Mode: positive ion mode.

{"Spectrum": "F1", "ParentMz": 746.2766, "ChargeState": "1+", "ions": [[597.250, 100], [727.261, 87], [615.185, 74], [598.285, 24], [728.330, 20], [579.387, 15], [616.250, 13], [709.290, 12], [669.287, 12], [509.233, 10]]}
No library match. Formula candidates: C26H54NO19P2+ (85% of fragment height). Retention 57.8 min. CE 35.

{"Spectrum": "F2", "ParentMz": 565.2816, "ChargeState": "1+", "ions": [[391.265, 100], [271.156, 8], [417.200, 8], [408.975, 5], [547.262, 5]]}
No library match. Formula candidates: C24H46N4O7PS+ (58% of fragment height). Retention 58.3 min. CE 35.

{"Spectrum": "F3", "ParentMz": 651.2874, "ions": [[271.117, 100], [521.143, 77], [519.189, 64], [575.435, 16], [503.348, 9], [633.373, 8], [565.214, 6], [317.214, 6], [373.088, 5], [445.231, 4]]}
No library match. Formula candidates: C33H44N2NaO10+ (78% of fragment height). The spectrum may be mixed. Retention 59.2 min. CE 35.

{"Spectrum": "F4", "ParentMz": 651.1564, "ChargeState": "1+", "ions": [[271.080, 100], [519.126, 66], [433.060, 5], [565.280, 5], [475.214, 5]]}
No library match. Formula candidates: C21H37N2O17P2+ (69% of fragment height). Retention 60.9 min. CE 35.

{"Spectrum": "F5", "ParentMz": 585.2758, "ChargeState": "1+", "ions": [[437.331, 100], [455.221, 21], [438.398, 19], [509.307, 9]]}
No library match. Formula candidates: C27H45N4O6S2+ (67% of fragment height). Retention 63.4 min. CE 35.

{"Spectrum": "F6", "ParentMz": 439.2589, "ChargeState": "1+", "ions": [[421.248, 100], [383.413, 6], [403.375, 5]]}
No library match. Formula candidates: C26H35N2O4+ (51% of fragment height); C22H41NaO5P+ (57% of fragment height). Top candidate: [M+H]+ of C26H34N2O4. Neutral losses: H2O to 421.248. Retention 63.8 min. CE 35.

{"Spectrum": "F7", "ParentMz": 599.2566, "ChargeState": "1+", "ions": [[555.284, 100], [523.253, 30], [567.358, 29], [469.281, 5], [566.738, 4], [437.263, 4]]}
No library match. Formula candidates: C35H39N2O5S+ (50% of fragment height). Retention 64.4 min. CE 35.

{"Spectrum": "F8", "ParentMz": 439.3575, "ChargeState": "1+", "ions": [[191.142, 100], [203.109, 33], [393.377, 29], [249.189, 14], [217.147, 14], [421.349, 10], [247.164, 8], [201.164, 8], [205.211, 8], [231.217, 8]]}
Best ion formula, uncertain: C30H47O2+. This spectrum alone may not be enough to confirm it. Retention 64.5 min. CE 35.

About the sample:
Listed for the study as a whole: Petroselinum crispum, blank sample
Acquired on: LTQ-FT (Thermo Fisher Scientific)
Sample metadata: cultivar: Paramount; organism: Petroselinum crispum; tissue: root; treatment: cultivation shelf grown, 15N labeled
Project: LC-MS analysis of parsley
